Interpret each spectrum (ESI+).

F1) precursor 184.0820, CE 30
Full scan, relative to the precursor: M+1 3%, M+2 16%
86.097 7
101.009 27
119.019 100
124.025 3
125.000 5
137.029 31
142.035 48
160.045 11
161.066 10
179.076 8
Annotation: Likely magnesium adduct ion: MgC7H14NO3+. tR 0.9 min.

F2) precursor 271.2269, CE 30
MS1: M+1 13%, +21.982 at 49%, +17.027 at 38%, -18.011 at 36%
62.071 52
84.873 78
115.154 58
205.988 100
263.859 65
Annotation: Ion formula probably C16H31O3+. A better scan would help confirm this. Some main peaks are unassigned, so the spectrum may be mixed. tR 0.9 min.

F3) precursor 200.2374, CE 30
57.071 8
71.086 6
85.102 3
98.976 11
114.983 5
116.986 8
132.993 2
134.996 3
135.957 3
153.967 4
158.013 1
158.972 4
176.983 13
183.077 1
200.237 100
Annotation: Ion formula probably C13H30N+. The spectrum may be mixed. tR 0.9 min.

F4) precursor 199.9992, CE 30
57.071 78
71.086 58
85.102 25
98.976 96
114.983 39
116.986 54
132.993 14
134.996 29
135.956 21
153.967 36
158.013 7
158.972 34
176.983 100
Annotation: Reads as inorganic or metal-containing ion. A better scan would help confirm this. The spectrum may be mixed. tR 1.0 min.

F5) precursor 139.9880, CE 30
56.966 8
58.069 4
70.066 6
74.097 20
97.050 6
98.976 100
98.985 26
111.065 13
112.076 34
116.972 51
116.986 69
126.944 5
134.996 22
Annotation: Reads as inorganic or metal-containing ion. The spectrum may be mixed. tR 1.0 min.

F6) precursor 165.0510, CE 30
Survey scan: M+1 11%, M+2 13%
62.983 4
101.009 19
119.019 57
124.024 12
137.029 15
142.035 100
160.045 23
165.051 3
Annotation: Likely magnesium adduct ion: MgC6H9N2O2+. tR 1.0 min.

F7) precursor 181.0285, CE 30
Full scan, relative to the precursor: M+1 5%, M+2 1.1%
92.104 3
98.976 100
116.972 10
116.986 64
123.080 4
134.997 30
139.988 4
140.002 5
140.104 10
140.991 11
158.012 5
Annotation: Likely calcium adduct ion: CaC6H9N2O2+. tR 1.0 min.

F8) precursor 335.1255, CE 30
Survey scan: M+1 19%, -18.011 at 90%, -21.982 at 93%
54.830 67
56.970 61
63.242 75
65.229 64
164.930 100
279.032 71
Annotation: Composition C19H20NaO4+; not identified further. This ion alone may not settle the call. Some main peaks are unassigned, so the spectrum may be mixed. tR 1.0 min.

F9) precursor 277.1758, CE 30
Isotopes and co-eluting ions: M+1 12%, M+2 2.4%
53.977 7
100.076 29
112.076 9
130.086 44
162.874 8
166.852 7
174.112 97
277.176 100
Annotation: Ion formula probably C12H25N2O5+. tR 1.0 min.
Fragment ions: m/z 100.076 C5H10NO+ | m/z 112.076 C6H10NO+ | m/z 130.086 C6H12NO2+ | m/z 174.112 C8H16NO3+ | m/z 277.176 C12H25N2O5+ (precursor)

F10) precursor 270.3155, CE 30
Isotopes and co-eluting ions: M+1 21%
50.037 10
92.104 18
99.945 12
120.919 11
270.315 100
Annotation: Ion formula probably C18H40N+. tR 1.0 min.

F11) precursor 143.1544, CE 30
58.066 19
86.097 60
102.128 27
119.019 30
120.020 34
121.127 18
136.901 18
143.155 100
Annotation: Ion formula probably C8H19N2+. The spectrum may be mixed. tR 1.0 min.
Fragment ions: m/z 58.066 C3H8N+ | m/z 86.097 C5H12N+ | m/z 102.128 C6H16N+ | m/z 143.155 C8H19N2+ (precursor)

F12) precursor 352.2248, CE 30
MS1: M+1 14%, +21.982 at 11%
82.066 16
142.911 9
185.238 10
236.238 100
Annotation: Ion formula probably C16H35NO5P+. Some main peaks are unassigned, so the spectrum may be mixed. tR 1.0 min.

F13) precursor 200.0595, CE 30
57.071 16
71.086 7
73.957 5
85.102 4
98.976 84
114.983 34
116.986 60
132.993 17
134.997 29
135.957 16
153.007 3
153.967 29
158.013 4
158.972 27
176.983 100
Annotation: Likely calcium adduct ion: CaC8H13N2Na+. The spectrum may be mixed. tR 1.0 min.

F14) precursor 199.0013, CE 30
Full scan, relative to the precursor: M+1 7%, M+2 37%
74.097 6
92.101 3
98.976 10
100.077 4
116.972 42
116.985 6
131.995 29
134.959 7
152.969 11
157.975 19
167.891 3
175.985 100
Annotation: Reads as inorganic or metal-containing ion. tR 1.0 min.

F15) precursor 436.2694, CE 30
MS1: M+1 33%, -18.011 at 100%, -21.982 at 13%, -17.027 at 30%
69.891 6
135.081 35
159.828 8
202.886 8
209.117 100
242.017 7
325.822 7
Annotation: Ion formula probably C24H38NO6+. tR 1.1 min.
Fragment ions: m/z 135.081 C9H11O+ | m/z 209.117 C12H17O3+

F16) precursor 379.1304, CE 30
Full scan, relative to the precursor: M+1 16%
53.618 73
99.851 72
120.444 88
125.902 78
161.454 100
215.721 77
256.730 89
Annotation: Composition C21H24KO4+; not identified further. This ion alone may not settle the call. Some main peaks are unassigned, so the spectrum may be mixed. tR 1.1 min.

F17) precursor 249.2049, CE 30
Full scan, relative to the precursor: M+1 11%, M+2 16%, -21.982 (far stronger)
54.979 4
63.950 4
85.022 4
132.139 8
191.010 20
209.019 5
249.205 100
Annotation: Composition C12H26N4Na+; not identified further. This ion alone may not settle the call. tR 1.1 min.

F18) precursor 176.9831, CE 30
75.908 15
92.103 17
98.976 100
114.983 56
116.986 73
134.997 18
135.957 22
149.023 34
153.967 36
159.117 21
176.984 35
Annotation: Reads as inorganic or metal-containing ion. The spectrum may be mixed. tR 1.1 min.

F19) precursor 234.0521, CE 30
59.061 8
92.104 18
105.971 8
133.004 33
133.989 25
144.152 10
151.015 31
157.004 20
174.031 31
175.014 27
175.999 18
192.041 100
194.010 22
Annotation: Precursor loses C2H2O to 192.041, C2H4O2 to 174.031. tR 1.1 min.

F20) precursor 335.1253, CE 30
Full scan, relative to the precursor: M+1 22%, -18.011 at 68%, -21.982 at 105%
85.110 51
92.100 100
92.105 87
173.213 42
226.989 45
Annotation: Composition C19H20NaO4+; not identified further. This ion alone may not settle the call. Some main peaks are unassigned, so the spectrum may be mixed. tR 1.1 min.

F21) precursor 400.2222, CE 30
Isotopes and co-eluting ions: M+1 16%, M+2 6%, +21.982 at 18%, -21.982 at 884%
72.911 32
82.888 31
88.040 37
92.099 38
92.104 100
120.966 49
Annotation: Composition C18H36NNaO5P+; not identified further. This ion alone may not settle the call. Some main peaks are unassigned, so the spectrum may be mixed. tR 1.2 min.

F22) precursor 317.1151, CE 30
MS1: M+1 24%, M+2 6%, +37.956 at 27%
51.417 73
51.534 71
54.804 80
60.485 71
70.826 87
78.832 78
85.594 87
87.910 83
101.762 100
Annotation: Composition C16H22KO4+; not identified further. This ion alone may not settle the call. Some main peaks are unassigned, so the spectrum may be mixed. tR 1.2 min.

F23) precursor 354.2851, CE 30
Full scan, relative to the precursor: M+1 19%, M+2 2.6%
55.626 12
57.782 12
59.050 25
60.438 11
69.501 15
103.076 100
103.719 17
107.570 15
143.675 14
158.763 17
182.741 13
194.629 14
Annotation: Ion formula probably C17H40NO6+. A better scan would help confirm this. Some main peaks are unassigned, so the spectrum may be mixed. tR 1.2 min.

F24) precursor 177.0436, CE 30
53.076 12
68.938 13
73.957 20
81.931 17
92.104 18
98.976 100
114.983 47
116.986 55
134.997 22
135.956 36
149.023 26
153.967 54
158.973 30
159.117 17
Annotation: Likely calcium adduct ion: CaC6H12NONa+. The spectrum may be mixed. tR 1.2 min.

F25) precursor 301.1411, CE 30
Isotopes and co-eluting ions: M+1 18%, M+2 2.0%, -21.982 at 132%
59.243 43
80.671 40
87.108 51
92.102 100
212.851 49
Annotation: Ion formula probably C16H22NaO4+. Some main peaks are unassigned, so the spectrum may be mixed. tR 1.2 min.

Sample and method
Organism: Homo sapiens
Acquired on: Thermo Q Exactive Orbitrap
Study design: Human CD34+ derived erythroid cells were CRISPR edited to delete GLUT1 (SLC2A1) or given a non-targeting guide, then differentiated into reticulocytes. Metabolomics and lipidomics were run to find metabolic changes from GLUT1 absence.
This injection: extract: MeOH:MeCN:H2O (5:3:2); method: lipidomics, positive mode; material: cultured CD34+-derived reticulocytes
Dataset: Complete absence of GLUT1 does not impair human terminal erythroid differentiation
